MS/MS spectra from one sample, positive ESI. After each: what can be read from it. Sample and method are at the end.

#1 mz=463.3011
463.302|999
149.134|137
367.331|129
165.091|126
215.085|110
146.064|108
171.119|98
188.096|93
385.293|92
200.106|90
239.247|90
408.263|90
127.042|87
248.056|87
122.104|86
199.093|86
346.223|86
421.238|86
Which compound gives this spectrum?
Ion formula probably C27H43O6+. The call may need more than this one scan. RT 617 s.

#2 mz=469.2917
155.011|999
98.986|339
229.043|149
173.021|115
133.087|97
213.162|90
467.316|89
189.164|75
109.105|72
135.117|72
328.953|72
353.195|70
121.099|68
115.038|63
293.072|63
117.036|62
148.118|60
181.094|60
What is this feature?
Tentatively the lipid LPG O-16:1 (C22H45O8P, [M+H]+). (p = 0.56). RT 616 s.
Peaks:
  98.986 H4O4P+
  115.038 C5H7O3+
  133.087 C6H13O3+
  135.117 C10H15+
  173.021 C3H10O6P+
  189.164 C14H21+
  213.162 C16H21+

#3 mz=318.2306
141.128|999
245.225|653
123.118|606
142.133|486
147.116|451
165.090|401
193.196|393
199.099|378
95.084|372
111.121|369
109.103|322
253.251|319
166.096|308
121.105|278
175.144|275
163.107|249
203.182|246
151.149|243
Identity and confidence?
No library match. Formula: undetermined. By mass alone: 151.149 C11H19+, 123.118 C9H15+. RT 648 s.

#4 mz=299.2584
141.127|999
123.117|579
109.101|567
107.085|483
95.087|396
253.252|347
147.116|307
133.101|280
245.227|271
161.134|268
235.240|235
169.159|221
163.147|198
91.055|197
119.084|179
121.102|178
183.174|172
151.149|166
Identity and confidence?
Ion formula probably C18H35O3+. A better scan would help confirm this. (p = 0.88). RT 640 s.
Peaks:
  91.055 C7H7+
  95.087 C7H11+
  107.085 C8H11+ (C10H24O3 lost)
  109.101 C8H13+ (C10H22O3 lost)
  119.084 C9H11+ (C9H24O3 lost)
  121.102 C9H13+ (C9H22O3 lost)
  123.117 C9H15+ (C9H20O3 lost)
  133.101 C10H13+ (C8H22O3 lost)
  141.127 C9H17O+ (C9H18O2 lost)
  147.116 C11H15+ (C7H20O3 lost)
  151.149 C11H19+ (C7H16O3 lost)
  161.134 C12H17+ (C6H18O3 lost)
  163.147 C12H19+ (C6H16O3 lost)
  169.159 C11H21O+ (C7H14O2 lost)
  183.174 C12H23O+ (C6H12O2 lost)
  235.240 C17H31+ (CH2O2 + H2O lost)
  245.227 C18H29+ (3 H2O lost)
  253.252 C17H33O+ (CH2O2 lost)

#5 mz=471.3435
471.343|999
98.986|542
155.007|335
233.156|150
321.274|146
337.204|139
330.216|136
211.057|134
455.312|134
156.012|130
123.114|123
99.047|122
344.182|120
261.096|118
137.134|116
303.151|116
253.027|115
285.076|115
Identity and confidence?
The ion is C30H47O4+. A better scan would help confirm this. Some main peaks are unassigned, so the spectrum may be mixed. RT 654 s.

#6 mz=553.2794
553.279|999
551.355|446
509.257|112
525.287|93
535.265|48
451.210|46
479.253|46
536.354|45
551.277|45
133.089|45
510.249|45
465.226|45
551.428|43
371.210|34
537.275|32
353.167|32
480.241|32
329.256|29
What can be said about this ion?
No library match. Formula: undetermined. Neutral losses: H2O to 535.265, CO to 525.287. RT 614 s.

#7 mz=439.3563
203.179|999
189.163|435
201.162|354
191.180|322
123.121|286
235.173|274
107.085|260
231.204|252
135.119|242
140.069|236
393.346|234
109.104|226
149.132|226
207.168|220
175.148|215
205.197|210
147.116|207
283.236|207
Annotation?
The ion is C30H47O2+. Some main peaks are unassigned, so the spectrum may be mixed. RT 675 s.

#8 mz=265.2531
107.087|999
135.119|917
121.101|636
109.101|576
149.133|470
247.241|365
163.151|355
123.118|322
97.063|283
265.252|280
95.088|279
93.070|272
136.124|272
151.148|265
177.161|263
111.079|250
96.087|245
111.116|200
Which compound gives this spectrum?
Ion formula probably C18H33O+. (p = 0.80). RT 621 s.
Peaks:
  93.070 C7H9+ (C11H24O lost)
  97.063 C6H9O+ (C12H24 lost)
  107.087 C8H11+ (C10H22O lost)
  109.101 C8H13+ (C10H20O lost)
  111.079 C7H11O+ (C11H22 lost)
  111.116 C8H15+ (C10H18O lost)
  121.101 C9H13+ (C9H20O lost)
  123.118 C9H15+ (C9H18O lost)
  149.133 C11H17+ (C7H16O lost)
  151.148 C11H19+ (C7H14O lost)
  247.241 C18H31+ (H2O lost)
  265.252 C18H33O+ precursor

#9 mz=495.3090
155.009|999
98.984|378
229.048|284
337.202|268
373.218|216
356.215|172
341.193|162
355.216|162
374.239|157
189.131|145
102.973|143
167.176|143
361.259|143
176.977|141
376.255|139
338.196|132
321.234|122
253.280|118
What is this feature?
Ion formula probably C24H48O8P+. A better scan would help confirm this. RT 658 s.

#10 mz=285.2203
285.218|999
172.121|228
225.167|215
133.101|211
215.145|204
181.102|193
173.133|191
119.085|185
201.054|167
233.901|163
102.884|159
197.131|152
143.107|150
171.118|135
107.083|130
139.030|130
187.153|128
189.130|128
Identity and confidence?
Ion formula probably C20H29O+. Some main peaks are unassigned, so the spectrum may be mixed. RT 666 s.

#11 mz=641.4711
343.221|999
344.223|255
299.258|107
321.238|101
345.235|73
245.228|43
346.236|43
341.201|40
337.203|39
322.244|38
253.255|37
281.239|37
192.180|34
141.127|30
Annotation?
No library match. Ranked ion formulas (unconfirmed): C35H65N2O8+, score 0.08. RT 644 s.

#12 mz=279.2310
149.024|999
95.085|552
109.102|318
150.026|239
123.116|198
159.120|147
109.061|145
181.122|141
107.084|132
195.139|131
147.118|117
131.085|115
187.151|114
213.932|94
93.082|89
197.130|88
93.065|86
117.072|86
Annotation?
The ion is C18H31O2+. A better scan would help confirm this. (p = 0.95). RT 670 s.
Peaks:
  95.085 C7H11+ (C11H20O2 lost)
  107.084 C8H11+ (C10H20O2 lost)
  109.102 C8H13+ (C10H18O2 lost)
  123.116 C9H15+ (C9H16O2 lost)
  131.085 C10H11+ (C8H20O2 lost)
  147.118 C11H15+ (C7H16O2 lost)
  181.122 C11H17O2+ (C7H14 lost)
  195.139 C12H19O2+ (C6H12 lost)

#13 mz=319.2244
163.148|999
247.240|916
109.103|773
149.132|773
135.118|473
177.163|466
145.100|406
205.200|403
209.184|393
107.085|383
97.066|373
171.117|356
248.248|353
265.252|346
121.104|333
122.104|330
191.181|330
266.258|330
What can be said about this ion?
Ion formula probably C20H31O3+. A better scan would help confirm this. (p = 0.72). RT 624 s.
Peaks:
  97.066 C6H9O+
  107.085 C8H11+
  109.103 C8H13+
  135.118 C10H15+ (C10H16O3 lost)
  145.100 C11H13+ (C9H18O3 lost)
  149.132 C11H17+ (C9H14O3 lost)
  163.148 C12H19+ (C8H12O3 lost)
  171.117 C13H15+ (C7H16O3 lost)
  177.163 C13H21+ (C7H10O3 lost)
  191.181 C14H23+ (C6H8O3 lost)
  247.240 C18H31+ (C2O3 lost)

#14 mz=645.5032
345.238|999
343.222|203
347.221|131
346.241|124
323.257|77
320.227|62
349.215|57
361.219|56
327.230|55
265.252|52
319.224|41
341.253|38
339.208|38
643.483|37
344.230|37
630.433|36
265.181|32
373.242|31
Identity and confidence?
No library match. Ranked ion formulas (unconfirmed): C35H69N2O8+, score 0.09. RT 628 s.

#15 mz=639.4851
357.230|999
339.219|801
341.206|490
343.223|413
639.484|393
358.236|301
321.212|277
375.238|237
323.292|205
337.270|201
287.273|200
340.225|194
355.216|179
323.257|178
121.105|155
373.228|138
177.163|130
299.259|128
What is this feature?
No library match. Formula: undetermined. RT 637 s.

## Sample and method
Organism: Homo sapiens
Instrument: maXis
Study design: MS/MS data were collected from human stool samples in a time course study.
Method: maXis instrument, MS/MS
Material: stool
Title: Human Stool Study from Human Stool
Tags: Human, Time Course, Stool
